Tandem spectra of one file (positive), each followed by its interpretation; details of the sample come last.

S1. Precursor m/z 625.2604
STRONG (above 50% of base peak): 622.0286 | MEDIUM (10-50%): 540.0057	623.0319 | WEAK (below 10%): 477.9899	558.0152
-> Best ion formula, uncertain: C36H37N2O8+. Some main peaks are unassigned, so the spectrum may be mixed. Retention time: 262 s.

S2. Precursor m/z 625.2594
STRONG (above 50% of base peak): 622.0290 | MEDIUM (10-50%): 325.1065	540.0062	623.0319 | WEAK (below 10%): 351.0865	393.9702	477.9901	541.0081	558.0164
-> Ion formula C36H37N2O8+; adduct and structure open. Some main peaks are unassigned, so the spectrum may be mixed. Retention time: 278 s.

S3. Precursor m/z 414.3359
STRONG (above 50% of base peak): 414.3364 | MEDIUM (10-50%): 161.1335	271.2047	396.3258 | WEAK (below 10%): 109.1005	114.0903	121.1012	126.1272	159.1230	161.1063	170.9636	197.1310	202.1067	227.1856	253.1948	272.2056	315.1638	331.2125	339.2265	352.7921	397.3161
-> Small ions: 126.1272 C8H16N+, 121.1012 C9H13+. Retention time: 305 s.

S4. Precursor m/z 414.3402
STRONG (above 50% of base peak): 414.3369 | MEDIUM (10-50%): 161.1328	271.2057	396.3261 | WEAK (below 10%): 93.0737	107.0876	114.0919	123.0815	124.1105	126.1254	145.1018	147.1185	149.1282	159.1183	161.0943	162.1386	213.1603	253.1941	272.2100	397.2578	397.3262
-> Best ion formula, uncertain: C27H44NO2+. Possibly formed in the source. Confidence 0.77. Retention time: 306 s.
Peak formulas, by exact mass: 114.0919 = C6H12NO+; 123.0815 = C8H11O+; 145.1018 = C11H13+; 161.1328 = C12H17+; 271.2057 = C19H27O+; 396.3261 = C27H42NO+; 414.3369 = precursor

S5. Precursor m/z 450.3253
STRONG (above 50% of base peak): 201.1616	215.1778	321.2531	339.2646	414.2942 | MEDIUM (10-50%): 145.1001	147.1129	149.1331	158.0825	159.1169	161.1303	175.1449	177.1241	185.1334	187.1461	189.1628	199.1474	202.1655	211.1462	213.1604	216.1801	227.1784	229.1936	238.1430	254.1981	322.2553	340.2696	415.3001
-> Best ion formula, uncertain: C26H44NO5+. This ion alone may not settle the call. Some main peaks are unassigned, so the spectrum may be mixed. Retention time: 323 s.

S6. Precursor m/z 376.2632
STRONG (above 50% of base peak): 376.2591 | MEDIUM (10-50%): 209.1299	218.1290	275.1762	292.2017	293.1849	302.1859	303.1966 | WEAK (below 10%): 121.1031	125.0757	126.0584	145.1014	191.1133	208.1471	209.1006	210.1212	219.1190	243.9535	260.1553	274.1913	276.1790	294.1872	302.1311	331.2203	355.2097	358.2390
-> Tentatively CC(C)(C)C(=O)Nc1cc(NC(=O)C(C)(C)C)cc(NC(=O)C(C)(C)C)c1 or a related isomer (C21H33N3O3, [M+H]+). Class: Benzene and substituted derivatives. Confidence 0.52. Retention time: 355 s.
Peak formulas, by exact mass: 145.1014 = C11H13+; 218.1290 = C12H16N3O+; 274.1913 = C16H24N3O+; 275.1762 = C16H23N2O2+; 292.2017 = C16H26N3O2+; 302.1859 = C17H24N3O2+; 303.1966 = C19H27O3+; 376.2591 = precursor
Chance of each structure for C21H33N3O3 [M+H]+: 0.40 CC(C)(C)C(=O)Nc1cc(NC(=O)C(C)(C)C)cc(NC(=O)C(C)(C)C)c1; 0.60 none of these

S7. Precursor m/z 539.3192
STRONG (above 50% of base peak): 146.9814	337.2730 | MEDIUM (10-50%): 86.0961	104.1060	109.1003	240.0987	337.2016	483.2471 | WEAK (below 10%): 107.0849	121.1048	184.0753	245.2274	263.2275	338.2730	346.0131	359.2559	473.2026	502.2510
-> Small ions: 107.0849 C8H11+, 86.0961 C5H12N+. Retention time: 404 s.

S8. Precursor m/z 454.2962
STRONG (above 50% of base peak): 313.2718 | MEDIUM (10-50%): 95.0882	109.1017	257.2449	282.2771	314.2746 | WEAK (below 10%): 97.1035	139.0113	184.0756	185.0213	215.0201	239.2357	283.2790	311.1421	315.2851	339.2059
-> Ion formula C21H45NO7P+; adduct and structure open. A better scan would help confirm this. Retention time: 411 s.

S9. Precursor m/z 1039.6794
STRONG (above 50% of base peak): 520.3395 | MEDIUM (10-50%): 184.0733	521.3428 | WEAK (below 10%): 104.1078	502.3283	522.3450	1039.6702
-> Best ion formula, uncertain: C52H101N2O14P2+. Some main peaks are unassigned, so the spectrum may be mixed. Retention time: 414 s.

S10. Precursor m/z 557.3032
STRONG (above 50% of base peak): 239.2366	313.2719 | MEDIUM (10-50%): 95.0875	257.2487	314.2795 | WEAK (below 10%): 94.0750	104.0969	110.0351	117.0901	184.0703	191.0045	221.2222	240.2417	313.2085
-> Ion formula C25H49O11S+; adduct and structure open. A better scan would help confirm this. Retention time: 429 s.

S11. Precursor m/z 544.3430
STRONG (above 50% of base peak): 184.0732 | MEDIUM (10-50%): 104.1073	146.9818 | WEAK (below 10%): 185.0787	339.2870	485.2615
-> Ion formula C26H52NNaO7P+; adduct and structure open. A better scan would help confirm this. Confidence 0.90. Retention time: 450 s.
Peak formulas, by exact mass: 104.1073 = C5H14NO+; 146.9818 = C2H5NaO4P+; 339.2870 = C19H40NaO3+

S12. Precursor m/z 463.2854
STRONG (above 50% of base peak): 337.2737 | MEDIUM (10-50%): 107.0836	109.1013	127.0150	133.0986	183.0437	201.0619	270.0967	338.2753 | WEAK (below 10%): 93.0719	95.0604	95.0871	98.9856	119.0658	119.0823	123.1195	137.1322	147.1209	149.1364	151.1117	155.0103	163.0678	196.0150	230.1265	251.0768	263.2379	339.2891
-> Tentatively CCCCCC=CCC=CCCCCCCCC(=O)OCC(O)COP(=O)(O)OCC or a related isomer (C23H43O7P, [M+H]+). Class: Glycerophospholipids. Confidence 0.52. Retention time: 513 s.
Peak formulas, by exact mass: 109.1013 = C8H13+; 127.0150 = C2H8O4P+; 137.1322 = C10H17+; 151.1117 = C10H15O+; 155.0103 = C3H8O5P+; 183.0437 = C12H7O2+; 263.2379 = C18H31O+; 337.2737 = C21H37O3+; 339.2891 = C21H39O3+
Chance of each structure for C23H43O7P [M+H]+: 0.26 CCCCCC=CCC=CCCCCCCCC(=O)OCC(O)COP(=O)(O)OCC; 0.05 CCCCCC=CCC=CCCCCCCCC(=O)OC(CO)COP(=O)(O)OCC (in silico); 0.69 none of these

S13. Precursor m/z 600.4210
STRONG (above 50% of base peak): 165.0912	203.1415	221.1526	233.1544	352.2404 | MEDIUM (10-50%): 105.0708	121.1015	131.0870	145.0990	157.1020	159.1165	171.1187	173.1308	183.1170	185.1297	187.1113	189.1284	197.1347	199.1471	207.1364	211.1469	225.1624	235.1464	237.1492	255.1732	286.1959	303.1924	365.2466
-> Small ions: 159.1165 C12H15+, 157.1020 C12H13+, 121.1015 C9H13+. Retention time: 679 s.

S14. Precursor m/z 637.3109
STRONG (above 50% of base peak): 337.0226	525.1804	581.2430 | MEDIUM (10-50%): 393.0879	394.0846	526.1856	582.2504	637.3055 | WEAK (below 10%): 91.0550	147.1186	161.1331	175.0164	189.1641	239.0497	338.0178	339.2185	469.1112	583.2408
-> Best ion formula, uncertain: C33H51O8P2+. Confidence 0.58. Retention time: 711 s.
Peak formulas, by exact mass: 91.0550 = C7H7+; 161.1331 = C12H17+; 175.0164 = C6H8O4P+; 189.1641 = C14H21+; 337.0226 = C11H15O8P2+; 339.2185 = C19H31O5+; 393.0879 = C15H23O8P2+; 525.1804 = C25H35O8P2+; 581.2430 = C29H43O8P2+; 582.2504 = C29H44O8P2+•; 637.3055 = precursor
Chance of each structure for C33H50O8P2 [M+H]+: 0.47 CC(C)(C)c1ccc(OP2(=O)OCC3(CO2)COP(=O)(Oc2ccc(C(C)(C)C)cc2C(C)(C)C)OC3)c(C(C)(C)C)c1; 0.53 none of these

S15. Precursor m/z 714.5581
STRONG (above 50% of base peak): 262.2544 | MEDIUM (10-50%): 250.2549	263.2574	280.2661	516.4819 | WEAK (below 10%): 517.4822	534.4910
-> Ion formula C40H76NO9+; adduct and structure open. A better scan would help confirm this. Retention time: 802 s.

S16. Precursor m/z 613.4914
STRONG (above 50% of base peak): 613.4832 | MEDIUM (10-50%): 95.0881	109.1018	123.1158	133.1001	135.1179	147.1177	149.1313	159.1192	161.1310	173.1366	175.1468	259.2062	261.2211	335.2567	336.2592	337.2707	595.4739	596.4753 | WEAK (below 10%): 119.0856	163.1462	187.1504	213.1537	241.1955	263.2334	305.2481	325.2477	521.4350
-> Small ions: 147.1177 C11H15+, 119.0856 C9H11+, 109.1018 C8H13+. Retention time: 855 s.

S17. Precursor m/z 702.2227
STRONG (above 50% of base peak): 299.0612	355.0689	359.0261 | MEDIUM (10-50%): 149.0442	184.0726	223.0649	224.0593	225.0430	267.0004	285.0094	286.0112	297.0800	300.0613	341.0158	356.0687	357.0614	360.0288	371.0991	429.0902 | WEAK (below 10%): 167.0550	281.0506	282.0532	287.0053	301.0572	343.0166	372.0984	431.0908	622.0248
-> Reads as siloxane background ion. Confidence 0.95. Retention time: 882 s.

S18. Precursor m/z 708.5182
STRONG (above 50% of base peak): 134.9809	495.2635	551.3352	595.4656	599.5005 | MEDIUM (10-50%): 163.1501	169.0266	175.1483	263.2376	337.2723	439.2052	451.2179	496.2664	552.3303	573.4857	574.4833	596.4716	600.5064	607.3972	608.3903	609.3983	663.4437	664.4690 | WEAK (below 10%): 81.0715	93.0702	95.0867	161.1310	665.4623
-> Small ions: 93.0702 C7H9+. Retention time: 910 s.

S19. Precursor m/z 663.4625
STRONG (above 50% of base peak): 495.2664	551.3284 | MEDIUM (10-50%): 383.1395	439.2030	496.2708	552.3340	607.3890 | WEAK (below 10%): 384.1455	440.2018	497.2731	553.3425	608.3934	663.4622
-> Likely Tris(2,4-di-tert-butylphenyl)phosphate, CC(C)(C)c1ccc(OP(=O)(Oc2ccc(C(C)(C)C)cc2C(C)(C)C)Oc2ccc(C(C)(C)C)cc2C(C)(C)C)c(C(C)(C)C)c1 (C42H63O4P, [M+H]+). Class: Organic phosphoric acids and derivatives. Confidence 0.84. Retention time: 910 s.
Peak formulas, by exact mass: 383.1395 = C22H24O4P+; 439.2030 = C26H32O4P+; 495.2664 = C30H40O4P+; 551.3284 = C34H48O4P+; 553.3425 = C34H50O4P+; 663.4622 = precursor
Chance of each structure for C42H63O4P [M+H]+: 0.84 Tris(2,4-di-tert-butylphenyl)phosphate, CC(C)(C)c1ccc(OP(=O)(Oc2ccc(C(C)(C)C)cc2C(C)(C)C)Oc2ccc(C(C)(C)C)cc2C(C)(C)C)c(C(C)(C)C)c1; 0.16 none of these

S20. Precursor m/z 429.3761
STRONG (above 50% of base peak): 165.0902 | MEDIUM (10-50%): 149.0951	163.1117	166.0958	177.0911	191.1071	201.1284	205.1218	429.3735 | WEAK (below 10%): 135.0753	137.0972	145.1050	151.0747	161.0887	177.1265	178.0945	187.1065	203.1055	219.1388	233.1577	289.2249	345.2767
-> Ion formula C29H49O2+; adduct and structure open. A better scan would help confirm this. Retention time: 915 s.

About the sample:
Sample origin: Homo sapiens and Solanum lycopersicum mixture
MS platform: maXis
Extract: 70/30 methanol/water, SPE Oasis HLB
Serum percent: 75
Material: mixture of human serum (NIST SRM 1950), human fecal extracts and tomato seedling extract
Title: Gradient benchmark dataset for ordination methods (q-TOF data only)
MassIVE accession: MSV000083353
